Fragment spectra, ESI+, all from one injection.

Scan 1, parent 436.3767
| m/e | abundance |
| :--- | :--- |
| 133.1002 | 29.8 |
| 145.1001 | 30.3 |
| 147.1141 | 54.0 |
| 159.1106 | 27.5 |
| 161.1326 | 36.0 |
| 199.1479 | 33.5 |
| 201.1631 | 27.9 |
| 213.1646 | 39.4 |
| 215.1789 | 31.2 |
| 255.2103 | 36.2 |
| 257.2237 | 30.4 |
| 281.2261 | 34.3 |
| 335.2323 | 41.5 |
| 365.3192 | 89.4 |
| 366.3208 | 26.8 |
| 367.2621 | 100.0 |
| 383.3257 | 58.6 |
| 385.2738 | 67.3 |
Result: Ion formula C27H50NO3+; adduct and structure open. A better scan would help confirm this. Some main peaks are unassigned, so the spectrum may be mixed. RT = 5.4 min

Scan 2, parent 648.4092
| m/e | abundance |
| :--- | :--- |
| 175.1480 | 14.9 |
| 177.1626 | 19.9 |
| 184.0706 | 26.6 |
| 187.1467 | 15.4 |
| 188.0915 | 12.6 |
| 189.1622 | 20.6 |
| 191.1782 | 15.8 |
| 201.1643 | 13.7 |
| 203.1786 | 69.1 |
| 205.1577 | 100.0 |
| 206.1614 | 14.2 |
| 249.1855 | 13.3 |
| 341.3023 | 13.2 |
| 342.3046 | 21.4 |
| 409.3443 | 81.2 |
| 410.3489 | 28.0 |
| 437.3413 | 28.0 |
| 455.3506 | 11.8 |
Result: Not annotated. RT = 6.3 min

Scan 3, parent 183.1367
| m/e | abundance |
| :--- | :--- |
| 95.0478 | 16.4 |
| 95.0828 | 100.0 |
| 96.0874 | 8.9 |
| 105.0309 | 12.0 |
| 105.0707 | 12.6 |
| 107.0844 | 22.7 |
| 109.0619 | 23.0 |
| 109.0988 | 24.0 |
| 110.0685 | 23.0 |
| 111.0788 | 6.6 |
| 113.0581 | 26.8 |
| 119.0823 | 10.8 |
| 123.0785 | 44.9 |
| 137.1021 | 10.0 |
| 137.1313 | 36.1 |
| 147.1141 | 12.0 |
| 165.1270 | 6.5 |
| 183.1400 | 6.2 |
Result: Ion C11H19O2+, likely [M+H]+ of C11H18O2; structure open. Some main peaks are unassigned, so the spectrum may be mixed. RT = 5.2 min

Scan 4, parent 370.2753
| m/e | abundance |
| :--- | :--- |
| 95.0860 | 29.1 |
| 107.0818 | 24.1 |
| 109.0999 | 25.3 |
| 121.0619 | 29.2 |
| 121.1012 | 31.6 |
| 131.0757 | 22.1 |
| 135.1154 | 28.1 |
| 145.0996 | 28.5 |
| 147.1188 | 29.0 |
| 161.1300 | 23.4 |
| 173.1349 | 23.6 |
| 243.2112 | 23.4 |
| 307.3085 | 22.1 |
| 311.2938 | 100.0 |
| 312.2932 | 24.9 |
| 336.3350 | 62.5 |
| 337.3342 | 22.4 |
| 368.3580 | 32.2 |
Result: Fragments with one fitting formula: 145.0996 C11H13+, 135.1154 C10H15+, 109.0999 C8H13+. RT = 6.6 min

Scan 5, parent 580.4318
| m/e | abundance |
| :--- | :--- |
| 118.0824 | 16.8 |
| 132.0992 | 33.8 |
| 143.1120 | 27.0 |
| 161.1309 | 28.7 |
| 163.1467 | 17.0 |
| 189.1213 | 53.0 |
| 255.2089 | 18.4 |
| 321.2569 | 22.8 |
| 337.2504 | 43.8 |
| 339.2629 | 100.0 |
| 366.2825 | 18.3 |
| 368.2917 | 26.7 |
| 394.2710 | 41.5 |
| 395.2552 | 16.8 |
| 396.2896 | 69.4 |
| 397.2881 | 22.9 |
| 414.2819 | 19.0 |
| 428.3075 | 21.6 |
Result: Fragments with one fitting formula: 163.1467 C12H19+, 161.1309 C12H17+. RT = 5.5 min

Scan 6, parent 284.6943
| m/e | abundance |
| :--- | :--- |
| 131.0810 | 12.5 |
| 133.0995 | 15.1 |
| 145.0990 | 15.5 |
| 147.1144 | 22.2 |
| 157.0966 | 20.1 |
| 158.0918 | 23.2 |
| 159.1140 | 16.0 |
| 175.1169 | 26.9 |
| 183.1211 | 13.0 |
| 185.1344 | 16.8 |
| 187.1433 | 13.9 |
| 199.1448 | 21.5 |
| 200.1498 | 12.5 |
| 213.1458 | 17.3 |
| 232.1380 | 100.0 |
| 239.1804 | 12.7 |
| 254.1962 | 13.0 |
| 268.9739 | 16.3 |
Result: No confident match or formula. RT = 4.2 min

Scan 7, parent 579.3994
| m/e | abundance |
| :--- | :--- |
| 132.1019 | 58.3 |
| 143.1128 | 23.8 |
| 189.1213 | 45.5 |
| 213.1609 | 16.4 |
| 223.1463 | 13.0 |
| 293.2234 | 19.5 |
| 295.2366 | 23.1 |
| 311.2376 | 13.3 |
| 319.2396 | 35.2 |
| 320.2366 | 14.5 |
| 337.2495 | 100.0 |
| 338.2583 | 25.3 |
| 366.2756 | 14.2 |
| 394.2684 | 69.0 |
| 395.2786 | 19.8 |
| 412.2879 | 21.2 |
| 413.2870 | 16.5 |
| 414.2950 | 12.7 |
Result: Ion C32H55N2O7+, likely [M+H]+ of C32H54N2O7; structure open. RT = 5.0 min

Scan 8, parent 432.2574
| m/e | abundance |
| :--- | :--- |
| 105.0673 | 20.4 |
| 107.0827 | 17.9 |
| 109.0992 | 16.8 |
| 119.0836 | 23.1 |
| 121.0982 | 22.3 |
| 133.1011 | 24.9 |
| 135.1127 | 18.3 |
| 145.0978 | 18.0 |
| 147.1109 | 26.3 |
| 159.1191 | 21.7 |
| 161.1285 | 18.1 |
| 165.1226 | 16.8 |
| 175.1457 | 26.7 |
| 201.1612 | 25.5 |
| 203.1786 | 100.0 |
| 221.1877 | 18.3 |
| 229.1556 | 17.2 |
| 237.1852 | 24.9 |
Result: Tentative composition C21H38NO8+. RT = 4.1 min

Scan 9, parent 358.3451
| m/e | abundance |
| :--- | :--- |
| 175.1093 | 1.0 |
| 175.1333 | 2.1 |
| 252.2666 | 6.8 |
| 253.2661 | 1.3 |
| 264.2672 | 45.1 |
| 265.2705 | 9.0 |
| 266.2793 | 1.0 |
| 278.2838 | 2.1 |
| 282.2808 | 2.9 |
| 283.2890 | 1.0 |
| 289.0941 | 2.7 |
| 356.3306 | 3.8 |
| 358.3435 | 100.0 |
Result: Tentative composition C25H44N+. RT = 6.6 min.
Peak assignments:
  m/z 252.2666 C17H34N+ loss of C8H10
  m/z 264.2672 C18H34N+ loss of C7H10
  m/z 358.3435 C25H44N+ precursor

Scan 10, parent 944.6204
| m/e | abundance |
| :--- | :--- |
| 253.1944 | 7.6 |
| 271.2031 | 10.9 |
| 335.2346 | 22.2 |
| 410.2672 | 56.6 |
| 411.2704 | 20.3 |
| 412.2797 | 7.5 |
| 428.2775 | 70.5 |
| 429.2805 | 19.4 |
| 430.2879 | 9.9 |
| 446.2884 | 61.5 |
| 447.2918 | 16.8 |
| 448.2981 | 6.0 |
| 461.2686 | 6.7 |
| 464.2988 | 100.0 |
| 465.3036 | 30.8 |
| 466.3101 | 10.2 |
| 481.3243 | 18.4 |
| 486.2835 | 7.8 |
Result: Tentative composition C52H86N3O12+. Another ion of the same compound would help confirm this. RT = 4.5 min.
Peak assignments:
  m/z 253.1944 C19H25+
  m/z 271.2031 C19H27O+
  m/z 335.2346 C24H31O+
  m/z 410.2672 C26H36NO3+
  m/z 412.2797 C26H38NO3+
  m/z 428.2775 C26H38NO4+
  m/z 430.2879 C21H40N3O6+

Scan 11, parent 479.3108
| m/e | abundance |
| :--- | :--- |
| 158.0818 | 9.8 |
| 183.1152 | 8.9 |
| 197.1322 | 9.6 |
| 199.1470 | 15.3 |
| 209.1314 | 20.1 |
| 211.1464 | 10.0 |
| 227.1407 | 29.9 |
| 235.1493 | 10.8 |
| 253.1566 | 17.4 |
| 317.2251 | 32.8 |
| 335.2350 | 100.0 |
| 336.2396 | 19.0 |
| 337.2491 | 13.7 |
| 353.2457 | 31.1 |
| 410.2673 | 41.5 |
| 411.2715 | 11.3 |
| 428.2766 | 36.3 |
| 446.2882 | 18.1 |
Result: Not annotated. RT = 4.4 min

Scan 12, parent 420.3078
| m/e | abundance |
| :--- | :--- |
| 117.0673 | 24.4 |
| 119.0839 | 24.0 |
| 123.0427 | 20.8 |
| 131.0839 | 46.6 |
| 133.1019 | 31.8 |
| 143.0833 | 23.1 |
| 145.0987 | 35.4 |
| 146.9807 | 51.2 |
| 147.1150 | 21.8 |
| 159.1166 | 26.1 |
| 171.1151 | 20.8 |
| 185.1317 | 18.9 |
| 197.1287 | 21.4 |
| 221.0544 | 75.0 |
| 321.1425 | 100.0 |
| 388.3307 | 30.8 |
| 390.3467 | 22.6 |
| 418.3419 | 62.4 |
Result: Tentative composition C25H42NO4+. Some main peaks are unassigned, so the spectrum may be mixed. RT = 6.9 min

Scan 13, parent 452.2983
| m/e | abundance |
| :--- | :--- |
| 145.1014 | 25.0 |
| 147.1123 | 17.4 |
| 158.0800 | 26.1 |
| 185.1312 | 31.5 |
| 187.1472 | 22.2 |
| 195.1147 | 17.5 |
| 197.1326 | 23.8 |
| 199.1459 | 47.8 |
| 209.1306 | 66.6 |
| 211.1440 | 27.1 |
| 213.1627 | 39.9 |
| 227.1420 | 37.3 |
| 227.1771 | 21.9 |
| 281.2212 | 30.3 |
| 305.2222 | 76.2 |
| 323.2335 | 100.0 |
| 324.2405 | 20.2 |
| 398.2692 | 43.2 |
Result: Tentatively CC(CC(=O)NCC(=O)O)C1CCC2C3C(O)CC4CC(O)CCC4(C)C3CC(O)C12C or a related isomer (C25H41NO6, [M+H]+). Likely class: Steroids and steroid derivatives. RT = 4.4 min.
Peak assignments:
  m/z 158.0800 C7H12NO3+
  m/z 185.1312 C14H17+
  m/z 187.1472 C14H19+
  m/z 195.1147 C15H15+
  m/z 199.1459 C15H19+
  m/z 209.1306 C16H17+
  m/z 213.1627 C16H21+
  m/z 227.1420 C16H19O+
  m/z 227.1771 C17H23+
  m/z 305.2222 C23H29+ loss of C2H13NO6
  m/z 323.2335 C23H31O+ loss of C2H11NO5
  m/z 324.2405 C23H32O+•

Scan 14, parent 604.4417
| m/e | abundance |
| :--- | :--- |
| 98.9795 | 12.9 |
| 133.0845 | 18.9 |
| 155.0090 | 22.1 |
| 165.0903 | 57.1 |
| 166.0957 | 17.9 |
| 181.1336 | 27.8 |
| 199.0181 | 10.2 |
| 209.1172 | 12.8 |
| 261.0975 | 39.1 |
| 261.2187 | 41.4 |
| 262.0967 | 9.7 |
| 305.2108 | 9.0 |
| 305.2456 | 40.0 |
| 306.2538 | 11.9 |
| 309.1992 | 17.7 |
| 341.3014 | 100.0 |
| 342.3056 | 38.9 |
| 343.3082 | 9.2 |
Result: Tentative composition C32H62NO9+. A better scan would help confirm this. RT = 6.7 min.
Peak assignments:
  m/z 165.0903 C10H13O2+
  m/z 209.1172 C15H15N+•
  m/z 261.0975 C14H15NO4+•
  m/z 261.2187 C18H29O+
  m/z 305.2456 C20H33O2+
  m/z 306.2538 C20H34O2+•
  m/z 341.3014 C21H41O3+

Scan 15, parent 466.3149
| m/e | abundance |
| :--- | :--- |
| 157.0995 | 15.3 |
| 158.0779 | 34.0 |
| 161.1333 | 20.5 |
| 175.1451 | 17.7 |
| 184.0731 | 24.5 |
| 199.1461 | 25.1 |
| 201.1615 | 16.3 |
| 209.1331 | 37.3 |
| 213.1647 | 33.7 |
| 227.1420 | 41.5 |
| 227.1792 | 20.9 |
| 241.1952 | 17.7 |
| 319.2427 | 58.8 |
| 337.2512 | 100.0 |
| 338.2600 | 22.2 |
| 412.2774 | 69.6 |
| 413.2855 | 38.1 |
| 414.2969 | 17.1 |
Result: [M+H]+ of C26H43NO6: glycocholic acid, CC(CCC(=O)NCC(=O)O)C1CCC2C3C(O)CC4CC(O)CCC4(C)C3CC(O)C12C, or an isomer much like it. RT = 7.4 min

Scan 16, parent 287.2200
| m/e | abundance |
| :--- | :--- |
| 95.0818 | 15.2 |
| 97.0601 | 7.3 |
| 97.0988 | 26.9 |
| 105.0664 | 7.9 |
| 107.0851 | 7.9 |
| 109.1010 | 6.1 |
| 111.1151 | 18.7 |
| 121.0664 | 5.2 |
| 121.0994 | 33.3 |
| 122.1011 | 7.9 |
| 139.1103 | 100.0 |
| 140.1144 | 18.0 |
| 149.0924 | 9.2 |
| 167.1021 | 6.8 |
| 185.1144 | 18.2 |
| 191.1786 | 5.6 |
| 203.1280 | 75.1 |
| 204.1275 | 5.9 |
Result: [M+H]+ of C16H30O4; best candidate, uncertain: Diisopropyl sebacate, CC(C)OC(=O)CCCCCCCCC(=O)OC(C)C. A better scan would help confirm this. RT = 6.7 min.
Possible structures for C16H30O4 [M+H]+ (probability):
  Diisopropyl sebacate, CC(C)OC(=O)CCCCCCCCC(=O)OC(C)C 0.54
  none of these 0.46
Peak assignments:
  m/z 107.0851 C8H11+ loss of C8H20O4
  m/z 109.1010 C8H13+ loss of C8H18O4
  m/z 111.1151 C8H15+ loss of C8H16O4
  m/z 121.0994 C9H13+ loss of C7H18O4
  m/z 139.1103 C9H15O+ loss of C7H16O3
  m/z 185.1144 C10H17O3+ loss of C6H14O
  m/z 191.1786 C14H23+ loss of C2H8O4

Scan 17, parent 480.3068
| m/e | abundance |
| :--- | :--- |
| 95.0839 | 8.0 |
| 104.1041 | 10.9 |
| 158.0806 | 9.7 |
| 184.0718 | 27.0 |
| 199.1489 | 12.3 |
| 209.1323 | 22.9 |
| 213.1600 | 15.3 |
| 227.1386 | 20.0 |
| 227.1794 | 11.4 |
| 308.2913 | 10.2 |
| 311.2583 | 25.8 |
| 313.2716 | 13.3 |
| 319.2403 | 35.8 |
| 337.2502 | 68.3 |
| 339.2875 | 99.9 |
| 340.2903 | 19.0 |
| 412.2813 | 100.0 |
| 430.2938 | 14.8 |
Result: Tentative composition C23H47NO7P+. RT = 6.0 min.
Peak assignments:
  m/z 95.0839 C7H11+
  m/z 158.0806 C7H12NO3+
  m/z 184.0718 C5H15NO4P+
  m/z 227.1386 C9H24O4P+
  m/z 308.2913 C20H38NO+ loss of C3H9O6P
  m/z 311.2583 C22H33N+•
  m/z 313.2716 C19H37O3+ loss of C4H10NO4P
  m/z 339.2875 C21H39O3+ loss of C2H8NO4P

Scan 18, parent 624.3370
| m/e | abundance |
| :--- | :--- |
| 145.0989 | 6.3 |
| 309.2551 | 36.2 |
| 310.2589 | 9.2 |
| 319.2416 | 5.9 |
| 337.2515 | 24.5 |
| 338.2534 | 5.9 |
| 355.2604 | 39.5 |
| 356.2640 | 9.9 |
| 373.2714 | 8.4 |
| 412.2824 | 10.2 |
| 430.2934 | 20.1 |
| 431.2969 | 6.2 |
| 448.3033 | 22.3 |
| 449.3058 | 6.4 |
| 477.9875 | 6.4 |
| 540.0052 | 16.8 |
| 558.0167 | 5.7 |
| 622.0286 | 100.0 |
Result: Ion C32H50NO11+, likely [M+H]+ of C32H49NO11; structure open. RT = 4.3 min.
Possible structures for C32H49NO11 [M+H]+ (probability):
  CC(CCC(=O)NCC(=O)O)C1CCC2C3CCC4CC(OC(=O)C(O)C(O)C(O)C(O)C=O)CCC4(C)C3CC(=O)C12C (in silico) 0.15
  none of these 0.85
Peak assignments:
  m/z 145.0989 C11H13+
  m/z 309.2551 C23H33+
  m/z 337.2515 C24H33O+
  m/z 355.2604 C24H35O2+
  m/z 373.2714 C24H37O3+
  m/z 412.2824 C26H38NO3+
  m/z 430.2934 C26H40NO4+ loss of C6H10O7
  m/z 448.3033 C26H42NO5+ loss of C6H8O6

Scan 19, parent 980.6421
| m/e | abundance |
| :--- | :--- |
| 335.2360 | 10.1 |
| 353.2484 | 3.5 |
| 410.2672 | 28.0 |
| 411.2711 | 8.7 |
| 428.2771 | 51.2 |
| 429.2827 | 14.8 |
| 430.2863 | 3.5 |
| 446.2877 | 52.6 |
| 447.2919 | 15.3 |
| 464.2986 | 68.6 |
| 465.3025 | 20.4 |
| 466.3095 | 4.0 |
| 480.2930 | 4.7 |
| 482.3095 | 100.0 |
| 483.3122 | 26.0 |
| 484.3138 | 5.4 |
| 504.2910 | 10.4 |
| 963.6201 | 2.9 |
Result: Ion C52H90N3O14+, likely [2M+NH4]+ of C26H43NO7; structure open. Another ion of the same compound would help confirm this. RT = 4.1 min.
Peak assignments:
  m/z 335.2360 C24H31O+
  m/z 410.2672 C26H36NO3+
  m/z 428.2771 C26H38NO4+
  m/z 446.2877 C26H40NO5+
  m/z 480.2930 C26H42NO7+
  m/z 504.2910 C28H42NO7+

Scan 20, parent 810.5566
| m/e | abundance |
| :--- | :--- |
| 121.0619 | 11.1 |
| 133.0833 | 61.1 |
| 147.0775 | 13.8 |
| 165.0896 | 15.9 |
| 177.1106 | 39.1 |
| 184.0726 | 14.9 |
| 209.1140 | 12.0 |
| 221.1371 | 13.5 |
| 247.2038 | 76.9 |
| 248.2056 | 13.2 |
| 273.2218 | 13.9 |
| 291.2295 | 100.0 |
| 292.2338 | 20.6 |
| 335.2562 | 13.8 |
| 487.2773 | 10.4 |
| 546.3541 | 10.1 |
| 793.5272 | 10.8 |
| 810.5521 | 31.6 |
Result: Tentatively CCCCCCCCCc1ccc(OCCOCCOCCOCCOCCOCCOCCOCCOCCOCCOCCOCCOCCO)cc1 or a related isomer (C41H76O14, [M+NH4]+). Likely class: Phenol ethers. RT = 6.5 min.
Possible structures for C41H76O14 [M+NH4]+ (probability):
  CCCCCCCCCc1ccc(OCCOCCOCCOCCOCCOCCOCCOCCOCCOCCOCCOCCOCCO)cc1 0.38
  CCC(C)CCC(CC)c1ccc(OCCOCCOCCOCCOCCOCCOCCOCCOCCOCCOCCOCCOCCO)cc1 0.06
  CCCCCCC(C)(C)c1ccc(OCCOCCOCCOCCOCCOCCOCCOCCOCCOCCOCCOCCOCCO)cc1 0.05
  CCCCCC(C)(CC)c1ccc(OCCOCCOCCOCCOCCOCCOCCOCCOCCOCCOCCOCCOCCO)cc1 0.04
  none of these 0.47
Peak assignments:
  m/z 165.0896 C10H13O2+
  m/z 177.1106 C8H17O4+
  m/z 209.1140 C12H17O3+
  m/z 221.1371 C10H21O5+
  m/z 247.2038 C17H27O+
  m/z 291.2295 C19H31O2+
  m/z 335.2562 C21H35O3+
  m/z 793.5272 C41H77O14+ loss of NH3
  m/z 810.5521 C41H80NO14+ precursor

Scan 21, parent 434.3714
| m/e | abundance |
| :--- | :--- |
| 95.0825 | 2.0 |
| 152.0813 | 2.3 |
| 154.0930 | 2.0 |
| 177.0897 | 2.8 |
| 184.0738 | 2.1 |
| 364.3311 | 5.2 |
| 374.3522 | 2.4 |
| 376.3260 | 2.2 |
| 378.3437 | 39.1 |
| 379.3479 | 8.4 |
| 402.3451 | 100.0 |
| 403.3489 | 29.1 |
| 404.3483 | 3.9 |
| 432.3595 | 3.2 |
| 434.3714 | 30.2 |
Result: Tentative formulas, best first: C26H48N3O2+ (score 0.14, explains 60%). Precursor loses CH4O to 402.3451. RT = 7.0 min

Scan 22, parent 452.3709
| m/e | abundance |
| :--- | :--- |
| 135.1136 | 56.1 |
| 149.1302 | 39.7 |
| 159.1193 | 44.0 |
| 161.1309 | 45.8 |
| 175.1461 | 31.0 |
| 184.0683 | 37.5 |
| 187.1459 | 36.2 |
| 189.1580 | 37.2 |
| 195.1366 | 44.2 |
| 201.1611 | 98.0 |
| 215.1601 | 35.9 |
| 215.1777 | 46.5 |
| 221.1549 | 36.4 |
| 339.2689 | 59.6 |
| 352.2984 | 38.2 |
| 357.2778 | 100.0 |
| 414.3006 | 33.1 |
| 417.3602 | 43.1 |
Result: Tentative composition C27H50NO4+. RT = 7.0 min

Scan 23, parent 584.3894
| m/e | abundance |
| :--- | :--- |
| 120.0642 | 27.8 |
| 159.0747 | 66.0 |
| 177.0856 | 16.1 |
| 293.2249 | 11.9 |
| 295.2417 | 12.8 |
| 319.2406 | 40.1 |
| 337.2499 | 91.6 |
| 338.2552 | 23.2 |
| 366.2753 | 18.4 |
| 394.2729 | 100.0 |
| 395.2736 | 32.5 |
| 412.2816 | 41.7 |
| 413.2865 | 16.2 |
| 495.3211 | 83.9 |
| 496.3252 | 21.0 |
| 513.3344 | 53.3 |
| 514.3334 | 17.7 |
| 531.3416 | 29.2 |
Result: Ion C30H54N3O8+, likely [M+NH4]+ of C30H50N2O8; structure open. RT = 4.4 min

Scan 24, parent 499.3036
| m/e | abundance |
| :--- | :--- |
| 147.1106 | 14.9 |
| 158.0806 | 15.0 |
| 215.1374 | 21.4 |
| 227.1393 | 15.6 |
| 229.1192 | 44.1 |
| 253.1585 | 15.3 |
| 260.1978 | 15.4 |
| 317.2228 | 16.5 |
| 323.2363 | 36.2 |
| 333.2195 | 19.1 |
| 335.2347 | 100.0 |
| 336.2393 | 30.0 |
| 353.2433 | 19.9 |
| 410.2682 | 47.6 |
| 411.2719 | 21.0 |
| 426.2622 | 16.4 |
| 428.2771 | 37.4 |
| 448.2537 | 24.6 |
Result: Precursor loses C6H10O4 to 353.2433. Fragments with one fitting formula: 158.0806 C7H12NO3+, 147.1106 C6H15N2O2+. RT = 4.0 min

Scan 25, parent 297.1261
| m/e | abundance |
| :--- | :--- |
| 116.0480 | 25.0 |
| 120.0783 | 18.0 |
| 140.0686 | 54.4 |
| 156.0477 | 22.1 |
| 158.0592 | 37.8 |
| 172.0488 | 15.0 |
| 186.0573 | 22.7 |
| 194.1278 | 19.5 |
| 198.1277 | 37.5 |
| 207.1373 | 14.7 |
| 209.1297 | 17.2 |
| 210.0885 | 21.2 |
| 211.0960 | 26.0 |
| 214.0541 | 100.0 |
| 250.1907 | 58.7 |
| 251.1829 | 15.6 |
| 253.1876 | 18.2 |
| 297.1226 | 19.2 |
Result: Fragments with one fitting formula: 116.0480 C8H6N+. RT = 4.0 min

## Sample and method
Source given for the study: animalia
Mass spectrometer: maXis
Preparation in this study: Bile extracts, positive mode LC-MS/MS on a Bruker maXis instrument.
Method: positive mode LC-MS/MS, maXis
Material: bile
Study: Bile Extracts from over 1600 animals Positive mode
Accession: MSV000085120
